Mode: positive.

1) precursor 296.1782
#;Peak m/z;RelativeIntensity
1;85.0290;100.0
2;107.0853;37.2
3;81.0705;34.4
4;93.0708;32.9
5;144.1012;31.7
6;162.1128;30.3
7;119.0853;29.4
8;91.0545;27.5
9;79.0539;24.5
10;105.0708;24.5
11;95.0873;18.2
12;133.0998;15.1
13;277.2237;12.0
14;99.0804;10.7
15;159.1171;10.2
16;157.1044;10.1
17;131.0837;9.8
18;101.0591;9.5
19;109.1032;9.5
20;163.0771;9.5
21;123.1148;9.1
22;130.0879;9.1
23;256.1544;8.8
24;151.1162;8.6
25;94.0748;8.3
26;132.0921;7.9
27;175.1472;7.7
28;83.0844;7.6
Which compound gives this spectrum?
Low-mass fragments fit 159.1171 C12H15+, 119.0853 C9H11+, 107.0853 C8H11+, 105.0708 C8H9+, 93.0708 C7H9+, 91.0545 C7H7+, 85.0290 C4H5O2+, 81.0705 C6H9+, 79.0539 C6H7+. RT = 4.0 min

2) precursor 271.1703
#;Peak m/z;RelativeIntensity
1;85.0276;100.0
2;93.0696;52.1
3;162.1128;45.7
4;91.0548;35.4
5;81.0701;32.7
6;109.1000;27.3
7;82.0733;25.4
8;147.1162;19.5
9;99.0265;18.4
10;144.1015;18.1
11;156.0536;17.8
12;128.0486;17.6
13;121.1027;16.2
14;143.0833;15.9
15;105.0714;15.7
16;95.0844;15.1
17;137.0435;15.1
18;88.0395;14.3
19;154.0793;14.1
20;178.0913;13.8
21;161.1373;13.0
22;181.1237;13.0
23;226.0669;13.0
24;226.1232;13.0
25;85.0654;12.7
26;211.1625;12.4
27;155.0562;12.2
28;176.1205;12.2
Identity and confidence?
Low-mass fragments fit 93.0696 C7H9+, 91.0548 C7H7+, 85.0654 C5H9O+, 81.0701 C6H9+. RT = 3.7 min

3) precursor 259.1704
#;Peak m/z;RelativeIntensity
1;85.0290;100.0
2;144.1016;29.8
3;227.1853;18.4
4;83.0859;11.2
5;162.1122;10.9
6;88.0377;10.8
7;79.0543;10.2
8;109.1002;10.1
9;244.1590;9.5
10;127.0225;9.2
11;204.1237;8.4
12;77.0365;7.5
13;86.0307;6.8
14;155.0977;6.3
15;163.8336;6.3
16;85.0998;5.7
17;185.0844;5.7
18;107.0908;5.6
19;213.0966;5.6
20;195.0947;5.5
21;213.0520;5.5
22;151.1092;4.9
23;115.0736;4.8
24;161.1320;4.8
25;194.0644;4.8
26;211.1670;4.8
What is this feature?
Ion formula probably C17H23O2+. Estimated probability 0.73. RT = 3.7 min.
Peak formulas, by exact mass: m/z 79.0543 C6H7+ | m/z 83.0859 C6H11+ | m/z 85.0290 C4H5O2+
Possible structures for C17H22O2 [M+H]+ (probability): 3,7-dimethylocta-1,6-dien-3-yl benzoate, C=CC(C)(CCC=C(C)C)OC(=O)c1ccccc1, p=25% | none of these, p=75%

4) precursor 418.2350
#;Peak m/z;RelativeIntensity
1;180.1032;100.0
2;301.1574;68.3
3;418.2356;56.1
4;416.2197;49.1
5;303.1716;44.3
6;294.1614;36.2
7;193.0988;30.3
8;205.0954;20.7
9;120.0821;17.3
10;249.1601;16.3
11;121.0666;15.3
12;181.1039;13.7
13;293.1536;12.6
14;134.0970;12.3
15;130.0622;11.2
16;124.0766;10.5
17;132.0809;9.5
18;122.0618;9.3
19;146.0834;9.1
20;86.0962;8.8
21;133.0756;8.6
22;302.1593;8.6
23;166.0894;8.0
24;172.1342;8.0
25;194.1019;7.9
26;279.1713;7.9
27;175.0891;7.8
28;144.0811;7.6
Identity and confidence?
Low-mass fragments fit 172.1342 C9H18NO2+, 144.0811 C10H10N+, 134.0970 C9H12N+, 132.0809 C9H10N+, 124.0766 C7H10NO+, 120.0821 C8H10N+, 86.0962 C5H12N+. RT = 3.0 min

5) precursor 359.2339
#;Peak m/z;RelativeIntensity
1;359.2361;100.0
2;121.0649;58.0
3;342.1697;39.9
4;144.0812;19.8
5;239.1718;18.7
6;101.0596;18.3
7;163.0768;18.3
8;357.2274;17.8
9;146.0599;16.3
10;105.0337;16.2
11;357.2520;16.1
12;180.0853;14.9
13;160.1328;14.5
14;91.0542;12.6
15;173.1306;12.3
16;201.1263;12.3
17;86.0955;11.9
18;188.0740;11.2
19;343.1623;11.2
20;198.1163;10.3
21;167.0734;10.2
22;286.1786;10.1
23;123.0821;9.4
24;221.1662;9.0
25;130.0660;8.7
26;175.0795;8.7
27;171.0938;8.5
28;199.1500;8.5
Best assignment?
Ion formula C21H31N2O3+; adduct and structure open. A better scan would help confirm this. RT = 3.1 min

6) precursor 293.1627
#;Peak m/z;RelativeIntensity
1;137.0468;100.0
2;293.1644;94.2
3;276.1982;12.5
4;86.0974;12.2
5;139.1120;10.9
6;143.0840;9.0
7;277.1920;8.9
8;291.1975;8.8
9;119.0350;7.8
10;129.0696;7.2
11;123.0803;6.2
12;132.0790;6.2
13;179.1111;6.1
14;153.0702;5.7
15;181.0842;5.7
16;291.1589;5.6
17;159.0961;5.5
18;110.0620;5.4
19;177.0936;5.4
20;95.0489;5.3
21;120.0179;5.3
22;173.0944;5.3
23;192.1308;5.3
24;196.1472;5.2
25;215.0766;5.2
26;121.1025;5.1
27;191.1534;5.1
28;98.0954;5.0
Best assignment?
Low-mass fragments fit 129.0696 C10H9+, 121.1025 C9H13+, 86.0974 C5H12N+. RT = 3.1 min

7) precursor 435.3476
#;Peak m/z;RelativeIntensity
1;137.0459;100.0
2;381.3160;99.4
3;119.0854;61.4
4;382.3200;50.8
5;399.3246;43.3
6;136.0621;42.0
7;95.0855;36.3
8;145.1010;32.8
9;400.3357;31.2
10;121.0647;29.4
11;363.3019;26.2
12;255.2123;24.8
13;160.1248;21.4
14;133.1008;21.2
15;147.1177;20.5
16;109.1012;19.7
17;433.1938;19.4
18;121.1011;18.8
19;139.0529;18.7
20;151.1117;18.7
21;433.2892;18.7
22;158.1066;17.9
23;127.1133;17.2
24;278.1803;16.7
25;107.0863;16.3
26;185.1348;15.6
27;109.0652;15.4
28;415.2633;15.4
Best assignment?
Ion formula C27H47O4+; adduct and structure open. RT = 4.0 min

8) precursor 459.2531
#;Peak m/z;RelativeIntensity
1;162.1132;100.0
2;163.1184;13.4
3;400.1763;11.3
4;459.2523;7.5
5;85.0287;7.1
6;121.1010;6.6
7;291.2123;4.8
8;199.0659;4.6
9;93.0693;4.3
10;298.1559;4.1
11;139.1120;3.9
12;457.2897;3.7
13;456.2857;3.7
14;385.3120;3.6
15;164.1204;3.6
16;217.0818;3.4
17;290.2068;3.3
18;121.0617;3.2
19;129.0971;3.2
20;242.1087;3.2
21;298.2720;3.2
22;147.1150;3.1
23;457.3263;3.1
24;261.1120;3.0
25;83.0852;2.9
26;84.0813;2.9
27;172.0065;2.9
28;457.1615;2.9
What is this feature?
Low-mass fragments fit 162.1132 C7H16NO3+, 121.1010 C9H13+, 85.0287 C4H5O2+. RT = 3.9 min

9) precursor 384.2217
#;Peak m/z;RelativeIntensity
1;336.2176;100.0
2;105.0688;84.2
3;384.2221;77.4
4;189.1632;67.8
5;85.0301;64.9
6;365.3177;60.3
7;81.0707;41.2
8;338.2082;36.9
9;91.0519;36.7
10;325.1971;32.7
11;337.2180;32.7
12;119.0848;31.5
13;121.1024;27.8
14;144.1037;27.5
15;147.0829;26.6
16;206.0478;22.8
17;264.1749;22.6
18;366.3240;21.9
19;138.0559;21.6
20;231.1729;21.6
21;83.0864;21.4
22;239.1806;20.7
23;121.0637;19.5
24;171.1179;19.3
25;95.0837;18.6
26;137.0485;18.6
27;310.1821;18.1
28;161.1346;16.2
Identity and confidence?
Precursor loses CH4S to 336.2176. Low-mass fragments fit 171.1179 C13H15+, 138.0559 C7H8NO2+, 121.1024 C9H13+, 83.0864 C6H11+, 81.0707 C6H9+. RT = 4.1 min

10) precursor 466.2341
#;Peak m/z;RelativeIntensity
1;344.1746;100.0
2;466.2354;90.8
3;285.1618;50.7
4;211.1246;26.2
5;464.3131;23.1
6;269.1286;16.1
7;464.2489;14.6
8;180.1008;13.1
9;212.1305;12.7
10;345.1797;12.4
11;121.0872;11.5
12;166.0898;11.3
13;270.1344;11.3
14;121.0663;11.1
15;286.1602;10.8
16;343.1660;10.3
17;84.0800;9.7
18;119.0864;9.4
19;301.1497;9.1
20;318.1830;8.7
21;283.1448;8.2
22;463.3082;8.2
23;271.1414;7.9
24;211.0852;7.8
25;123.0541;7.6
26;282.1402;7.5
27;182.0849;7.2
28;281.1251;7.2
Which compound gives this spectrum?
Low-mass fragments fit 121.0872 C5H13O3+, 119.0864 C9H11+. RT = 3.0 min

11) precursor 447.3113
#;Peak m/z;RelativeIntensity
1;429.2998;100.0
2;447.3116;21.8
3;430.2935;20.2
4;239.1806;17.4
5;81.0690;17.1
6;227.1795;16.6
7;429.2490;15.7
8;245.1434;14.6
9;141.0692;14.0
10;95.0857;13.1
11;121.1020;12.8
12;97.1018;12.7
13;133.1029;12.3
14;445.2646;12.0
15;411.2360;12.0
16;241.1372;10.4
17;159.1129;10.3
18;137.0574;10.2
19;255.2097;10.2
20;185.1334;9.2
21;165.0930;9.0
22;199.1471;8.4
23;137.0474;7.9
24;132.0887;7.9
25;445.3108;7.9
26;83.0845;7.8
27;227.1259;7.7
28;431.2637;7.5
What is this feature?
Ion formula probably C27H43O5+. Estimated probability 0.86. RT = 3.8 min.
Peak formulas, by exact mass: m/z 95.0857 C7H11+ | m/z 97.1018 C7H13+ | m/z 121.1020 C9H13+ | m/z 185.1334 C14H17+ | m/z 227.1795 C17H23+ | m/z 239.1806 C18H23+ | m/z 429.2998 C27H41O4+ | m/z 447.3116 C27H43O5+ (precursor)
Possible structures for C27H42O5 [M+H]+ (probability): CC1CCC2(OC1)OC1CC3C4CC(=O)C5(O)CC(O)CCC5(C)C4CCC3(C)C1C2C, p=16% | CC1CCC2(OC1)OC1CC3C4CCC5CC(O)CCC5(C)C4C(=O)C(O)C3(C)C1C2C, p=14% | none of these, p=70%

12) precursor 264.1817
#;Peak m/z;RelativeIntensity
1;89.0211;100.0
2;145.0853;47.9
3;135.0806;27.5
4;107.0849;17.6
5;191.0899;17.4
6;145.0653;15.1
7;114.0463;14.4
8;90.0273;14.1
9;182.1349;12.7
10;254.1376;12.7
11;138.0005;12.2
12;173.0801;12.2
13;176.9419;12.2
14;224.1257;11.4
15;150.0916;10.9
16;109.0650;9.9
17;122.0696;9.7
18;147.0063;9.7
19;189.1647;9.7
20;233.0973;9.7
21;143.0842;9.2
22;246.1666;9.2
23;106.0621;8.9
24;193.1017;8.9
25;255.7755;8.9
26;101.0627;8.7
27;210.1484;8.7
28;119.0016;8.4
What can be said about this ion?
Ion formula probably C12H26NO5+. Another ion of the same compound would help confirm this. RT = 4.1 min

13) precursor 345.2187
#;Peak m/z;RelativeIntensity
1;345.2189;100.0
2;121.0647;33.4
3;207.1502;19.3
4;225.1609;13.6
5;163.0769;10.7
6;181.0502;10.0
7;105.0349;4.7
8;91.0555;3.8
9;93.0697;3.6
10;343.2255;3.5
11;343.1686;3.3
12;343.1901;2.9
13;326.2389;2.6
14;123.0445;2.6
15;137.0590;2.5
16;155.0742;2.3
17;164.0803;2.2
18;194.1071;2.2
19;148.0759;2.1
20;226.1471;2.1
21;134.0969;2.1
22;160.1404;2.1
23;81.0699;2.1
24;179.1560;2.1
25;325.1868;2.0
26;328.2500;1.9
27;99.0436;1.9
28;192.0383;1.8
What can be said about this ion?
Ion formula probably C20H29N2O3+. Estimated probability 0.83. RT = 3.0 min.
Peak formulas, by exact mass: m/z 81.0699 C6H9+ | m/z 91.0555 C7H7+ | m/z 93.0697 C7H9+ | m/z 99.0436 C5H7O2+ | m/z 121.0647 C8H9O+ | m/z 123.0445 C7H7O2+ | m/z 134.0969 C9H12N+ | m/z 148.0759 C9H10NO+ | m/z 163.0769 C10H11O2+ | m/z 207.1502 C12H19N2O+ | m/z 225.1609 C12H21N2O2+ | m/z 345.2189 C20H29N2O3+ (precursor)

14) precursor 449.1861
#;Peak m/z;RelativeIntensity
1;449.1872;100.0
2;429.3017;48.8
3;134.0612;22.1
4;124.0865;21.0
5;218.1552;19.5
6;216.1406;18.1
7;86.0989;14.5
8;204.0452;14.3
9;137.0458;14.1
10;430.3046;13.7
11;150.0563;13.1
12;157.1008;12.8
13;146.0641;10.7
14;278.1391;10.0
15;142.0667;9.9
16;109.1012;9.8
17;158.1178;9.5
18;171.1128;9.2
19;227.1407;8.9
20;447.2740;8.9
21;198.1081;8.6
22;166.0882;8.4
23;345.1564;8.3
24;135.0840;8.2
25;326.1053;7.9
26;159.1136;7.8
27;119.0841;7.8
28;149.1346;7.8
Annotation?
Likely formula C21H28N4O5S ([M+H]+, ion C21H29N4O5S+). A better scan would help confirm this. Estimated probability 0.73. RT = 3.8 min.
Peak formulas, by exact mass: m/z 109.1012 C8H13+ | m/z 124.0865 C6H10N3+ | m/z 134.0612 C8H8NO+ | m/z 135.0840 C6H15OS+ | m/z 146.0641 C6H12NOS+ | m/z 150.0563 C8H8NO2+ | m/z 157.1008 C12H13+ | m/z 158.1178 C8H16NO2+ | m/z 159.1136 C7H15N2O2+ | m/z 171.1128 C8H15N2O2+ | m/z 218.1552 C14H20NO+ | m/z 227.1407 C11H19N2O3+ | m/z 278.1391 C15H20NO4+ | m/z 345.1564 C17H21N4O4+ | m/z 449.1872 C21H29N4O5S+ (precursor)

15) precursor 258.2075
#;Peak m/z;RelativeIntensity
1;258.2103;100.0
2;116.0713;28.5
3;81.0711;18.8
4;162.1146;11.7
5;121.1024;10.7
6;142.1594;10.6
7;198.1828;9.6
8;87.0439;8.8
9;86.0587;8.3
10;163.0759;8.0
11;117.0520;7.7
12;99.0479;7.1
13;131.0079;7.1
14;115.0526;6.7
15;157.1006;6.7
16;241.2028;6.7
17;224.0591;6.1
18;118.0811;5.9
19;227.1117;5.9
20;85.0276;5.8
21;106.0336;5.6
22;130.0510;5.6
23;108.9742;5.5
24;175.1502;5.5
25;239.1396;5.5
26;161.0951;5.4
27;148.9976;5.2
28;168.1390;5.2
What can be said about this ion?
Low-mass fragments fit 142.1594 C9H20N+, 130.0510 C5H8NO3+, 116.0713 C5H10NO2+, 87.0439 C4H7O2+, 81.0711 C6H9+. RT = 3.8 min

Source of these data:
Sample origin: Homo sapiens
MS platform: maXis
Treatment: antibiotic use: <6 months
Clinical group: rotavirus vaccine responder
Cesarean delivery: No
Extract: 90% ethanol
Material: stool
Dataset: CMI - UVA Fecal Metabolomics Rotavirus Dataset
